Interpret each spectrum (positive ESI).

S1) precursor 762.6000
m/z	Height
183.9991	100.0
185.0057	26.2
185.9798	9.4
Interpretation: Best ion formula, uncertain: C42H83NO8P+. The selected precursor is its M+2 isotope peak. tR 65.3 min.

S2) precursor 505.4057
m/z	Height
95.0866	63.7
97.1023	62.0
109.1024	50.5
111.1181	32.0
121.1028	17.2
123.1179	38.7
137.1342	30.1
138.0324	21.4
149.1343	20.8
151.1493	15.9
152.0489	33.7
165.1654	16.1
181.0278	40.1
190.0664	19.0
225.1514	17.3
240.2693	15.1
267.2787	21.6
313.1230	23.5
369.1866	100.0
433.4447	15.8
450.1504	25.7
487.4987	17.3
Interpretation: Best ion formula, uncertain: C30H53N2O4+. This scan alone may not settle the call. Confidence 0.81. tR 64.3 min.
Candidates for C30H52N2O4 [M+H]+, with the chance of each: bis(3-cyclohexyl-3-pentylazetidin-1-yl), CCCCCC1(C2CCCCC2)CN(OC(=O)C(=O)ON2CC(CCCCC)(C3CCCCC3)C2)C1 12% | other 88%
Peak formulas, by exact mass: 225.1514: C13H21O3+ | 190.0664: C14H8N+ | 165.1654: C12H21+ | 152.0489: C8H8O3+• | 151.1493: C11H19+ | 149.1343: C11H17+ | 138.0324: C7H6O3+• | 137.1342: C10H17+ | 123.1179: C9H15+ | 121.1028: C9H13+ | 111.1181: C8H15+ | 109.1024: C8H13+ | 97.1023: C7H13+ | 95.0866: C7H11+

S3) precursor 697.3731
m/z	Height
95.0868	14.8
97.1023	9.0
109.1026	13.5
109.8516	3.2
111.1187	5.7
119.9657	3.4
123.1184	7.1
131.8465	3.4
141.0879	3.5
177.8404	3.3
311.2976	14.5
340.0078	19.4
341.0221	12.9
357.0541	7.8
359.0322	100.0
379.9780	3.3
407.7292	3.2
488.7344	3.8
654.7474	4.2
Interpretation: Likely siloxane background ion. Confidence 0.95. tR 64.7 min.

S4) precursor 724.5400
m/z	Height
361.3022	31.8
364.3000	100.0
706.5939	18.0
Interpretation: Formula candidates: C39H75NNaO9+ (score 0.16, explains 69%). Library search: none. tR 64.2 min.

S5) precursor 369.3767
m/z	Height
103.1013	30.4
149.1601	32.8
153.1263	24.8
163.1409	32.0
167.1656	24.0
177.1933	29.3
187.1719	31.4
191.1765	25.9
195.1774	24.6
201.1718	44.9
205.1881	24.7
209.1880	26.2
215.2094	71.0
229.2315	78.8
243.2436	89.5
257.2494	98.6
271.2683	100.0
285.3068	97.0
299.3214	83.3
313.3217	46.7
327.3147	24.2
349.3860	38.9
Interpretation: Best ion formula, uncertain: C24H49O2+. Much of the strong signal is not assigned to this ion. tR 65.2 min.

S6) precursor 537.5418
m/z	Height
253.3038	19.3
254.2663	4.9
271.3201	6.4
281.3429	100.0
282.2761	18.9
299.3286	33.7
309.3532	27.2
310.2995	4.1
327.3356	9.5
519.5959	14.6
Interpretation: Ion formula C34H69N2O2+; adduct and structure open. This scan alone may not settle the call. Much of the strong signal is not assigned to this ion. tR 65.2 min.

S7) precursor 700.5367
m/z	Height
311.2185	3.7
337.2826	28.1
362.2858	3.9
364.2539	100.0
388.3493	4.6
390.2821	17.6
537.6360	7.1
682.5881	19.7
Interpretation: Tentatively the lipid PE 34:1 (C39H76NO8P, [M+H-H2O]+). Confidence 0.51. tR 63.9 min.
Peak formulas, by exact mass: 390.2821: C20H41NO4P+ | 364.2539: C21H34NO4+

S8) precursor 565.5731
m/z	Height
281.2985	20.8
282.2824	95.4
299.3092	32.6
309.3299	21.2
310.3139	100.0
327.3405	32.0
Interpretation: [M+H]+ of C36H72N2O2; probably N-[2-(hexadecanoylamino)ethyl]octadecanamide, CCCCCCCCCCCCCCCCCC(=O)NCCNC(=O)CCCCCCCCCCCCCCC or a near isomer. Confidence 0.73. tR 64.3 min.
Candidates for C36H72N2O2 [M+H]+, with the chance of each: N-[2-(hexadecanoylamino)ethyl]octadecanamide, CCCCCCCCCCCCCCCCCC(=O)NCCNC(=O)CCCCCCCCCCCCCCC 73% | other 27%
Peak formulas, by exact mass: 327.3405: C20H43N2O+ | 310.3139: C20H40NO+ | 309.3299: C20H41N2+ | 299.3092: C18H39N2O+ | 282.2824: C18H36NO+ | 281.2985: C18H37N2+

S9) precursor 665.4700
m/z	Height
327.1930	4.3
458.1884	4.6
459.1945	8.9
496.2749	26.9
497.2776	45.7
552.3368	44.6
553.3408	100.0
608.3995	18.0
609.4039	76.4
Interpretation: Formula candidates: C38H65O9+ (score 0.12, explains 70%). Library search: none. tR 65.4 min.

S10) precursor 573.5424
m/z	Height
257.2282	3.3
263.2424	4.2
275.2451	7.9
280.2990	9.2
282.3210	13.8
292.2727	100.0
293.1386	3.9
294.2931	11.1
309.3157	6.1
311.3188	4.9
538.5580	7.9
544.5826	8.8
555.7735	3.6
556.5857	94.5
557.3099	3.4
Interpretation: Ion formula C37H69N2O2+; adduct and structure open. This scan alone may not settle the call. Much of the strong signal is not assigned to this ion. tR 65.2 min.

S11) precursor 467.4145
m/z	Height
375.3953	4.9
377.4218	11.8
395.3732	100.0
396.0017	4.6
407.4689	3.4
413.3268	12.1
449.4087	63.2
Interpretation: Best ion formula, uncertain: C29H55O4+. This scan alone may not settle the call. Confidence 0.75. tR 64.2 min.
Peak formulas, by exact mass: 395.3732: C29H47+ loss of H8O4

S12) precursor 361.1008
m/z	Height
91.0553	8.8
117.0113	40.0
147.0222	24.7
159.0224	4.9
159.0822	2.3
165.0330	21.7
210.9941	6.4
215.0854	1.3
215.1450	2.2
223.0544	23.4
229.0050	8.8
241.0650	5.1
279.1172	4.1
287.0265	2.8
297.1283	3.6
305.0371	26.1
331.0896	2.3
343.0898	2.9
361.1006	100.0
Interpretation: Reads as calcium adduct ion (CaC17H21O6+). Confidence 0.58. tR 64.8 min.

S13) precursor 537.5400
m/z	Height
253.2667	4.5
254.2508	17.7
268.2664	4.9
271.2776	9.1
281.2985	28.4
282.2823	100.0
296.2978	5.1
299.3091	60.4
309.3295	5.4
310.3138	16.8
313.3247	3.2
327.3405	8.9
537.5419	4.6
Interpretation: Ion C34H69N2O2+, likely [M+H]+ of C34H68N2O2; structure open. Likely class: Fatty Acyls. Confidence 0.99. tR 64.1 min.
Candidates for C34H68N2O2 [M+H]+, with the chance of each: N-[2-(hexadecanoylamino)ethyl]hexadecanamide, CCCCCCCCCCCCCCCC(=O)NCCNC(=O)CCCCCCCCCCCCCCC 30% | CCCCCCCCCCCCCCCCCC(=O)NCCNC(=O)CCCCCCCCCCCCC (in silico) 4% | other 66%
Peak formulas, by exact mass: 537.5419: precursor | 327.3405: C20H43N2O+ | 310.3138: C20H40NO+ | 309.3295: C20H41N2+ | 299.3091: C18H39N2O+ | 296.2978: C19H38NO+ | 282.2823: C18H36NO+ | 281.2985: C18H37N2+ | 271.2776: C16H35N2O+ | 268.2664: C17H34NO+ | 254.2508: C16H32NO+ | 253.2667: C16H33N2+

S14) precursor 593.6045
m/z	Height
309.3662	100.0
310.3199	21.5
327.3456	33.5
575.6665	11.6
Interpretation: Ion C38H77N2O2+, likely [M+H]+ of C38H76N2O2; structure open. Much of the strong signal is not assigned to this ion. tR 64.6 min.

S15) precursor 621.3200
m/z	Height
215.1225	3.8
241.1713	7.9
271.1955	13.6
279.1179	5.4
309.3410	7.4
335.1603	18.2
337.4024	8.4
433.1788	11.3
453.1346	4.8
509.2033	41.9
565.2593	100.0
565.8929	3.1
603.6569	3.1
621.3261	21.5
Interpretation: Ion formula C33H51O7P2+; adduct and structure open. This scan alone may not settle the call. tR 64.9 min.

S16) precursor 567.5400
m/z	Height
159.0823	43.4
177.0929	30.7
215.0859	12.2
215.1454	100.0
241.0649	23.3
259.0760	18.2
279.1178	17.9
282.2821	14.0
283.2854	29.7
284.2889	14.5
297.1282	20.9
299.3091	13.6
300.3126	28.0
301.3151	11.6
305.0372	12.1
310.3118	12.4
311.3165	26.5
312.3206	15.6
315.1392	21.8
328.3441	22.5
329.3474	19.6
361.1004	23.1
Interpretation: Formula candidates: C36H71O4+ (score 0.10, explains 27%). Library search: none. tR 65.1 min.

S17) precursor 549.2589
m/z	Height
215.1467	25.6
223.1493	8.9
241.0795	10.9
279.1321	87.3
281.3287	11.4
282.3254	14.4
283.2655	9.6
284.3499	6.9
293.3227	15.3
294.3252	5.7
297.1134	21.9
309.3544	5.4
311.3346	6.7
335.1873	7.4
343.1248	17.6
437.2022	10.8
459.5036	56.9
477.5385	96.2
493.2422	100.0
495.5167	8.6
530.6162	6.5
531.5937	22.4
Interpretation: Best ion formula, uncertain: C29H43O6P2+. This scan alone may not settle the call. Much of the strong signal is not assigned to this ion. tR 65.0 min.

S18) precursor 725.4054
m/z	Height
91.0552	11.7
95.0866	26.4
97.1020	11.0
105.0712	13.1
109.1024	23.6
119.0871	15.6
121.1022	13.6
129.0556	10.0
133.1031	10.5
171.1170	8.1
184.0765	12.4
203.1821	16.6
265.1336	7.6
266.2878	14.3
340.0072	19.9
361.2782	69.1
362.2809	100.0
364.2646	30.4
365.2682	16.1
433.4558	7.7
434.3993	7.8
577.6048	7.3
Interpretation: Fragments with one fitting formula: 133.1031 C10H13+, 121.1022 C9H13+, 119.0871 C9H11+, 109.1024 C8H13+, 105.0712 C8H9+, 97.1020 C7H13+, 95.0866 C7H11+, 91.0552 C7H7+. Formula: undetermined. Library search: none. tR 64.2 min.

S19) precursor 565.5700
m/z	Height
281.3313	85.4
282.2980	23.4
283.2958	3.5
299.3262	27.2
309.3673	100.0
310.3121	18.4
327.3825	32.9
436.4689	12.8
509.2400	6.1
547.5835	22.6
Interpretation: Ion formula C36H73N2O2+; adduct and structure open. This scan alone may not settle the call. Much of the strong signal is not assigned to this ion. tR 65.4 min.

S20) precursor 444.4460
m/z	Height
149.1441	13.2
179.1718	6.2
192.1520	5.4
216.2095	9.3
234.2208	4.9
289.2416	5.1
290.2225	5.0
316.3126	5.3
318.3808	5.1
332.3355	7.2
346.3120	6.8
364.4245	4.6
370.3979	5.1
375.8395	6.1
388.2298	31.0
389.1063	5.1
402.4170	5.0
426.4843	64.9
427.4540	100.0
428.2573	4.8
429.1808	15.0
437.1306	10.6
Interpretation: Best ion formula, uncertain: C27H58NO3+. This scan alone may not settle the call. Much of the strong signal is not assigned to this ion. tR 64.1 min.

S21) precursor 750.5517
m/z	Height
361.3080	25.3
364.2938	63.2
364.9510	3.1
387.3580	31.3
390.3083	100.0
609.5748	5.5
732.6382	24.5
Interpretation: Ion formula C43H77NO7P+; adduct and structure open. Likely class: Glycerophospholipids. This scan alone may not settle the call. Confidence 0.96. tR 64.0 min.

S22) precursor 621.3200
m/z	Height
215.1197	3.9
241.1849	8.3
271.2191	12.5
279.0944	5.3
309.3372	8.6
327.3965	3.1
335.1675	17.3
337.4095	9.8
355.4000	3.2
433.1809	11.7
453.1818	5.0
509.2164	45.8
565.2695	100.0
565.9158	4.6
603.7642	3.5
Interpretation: Ion formula C33H51O7P2+; adduct and structure open. This scan alone may not settle the call. Much of the strong signal is not assigned to this ion. tR 64.9 min.

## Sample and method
Species: Mus musculus
Mass spectrometer: LTQ Orbitrap Velos
Preparation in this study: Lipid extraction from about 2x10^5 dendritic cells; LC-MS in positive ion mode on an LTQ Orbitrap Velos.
Treatment: mock inoculum
Method: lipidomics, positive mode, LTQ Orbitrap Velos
Material: dendritic cells
Time: 4 h
Project: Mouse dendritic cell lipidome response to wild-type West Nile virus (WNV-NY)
Keywords: omics, proteomics, West Nile virus
MassIVE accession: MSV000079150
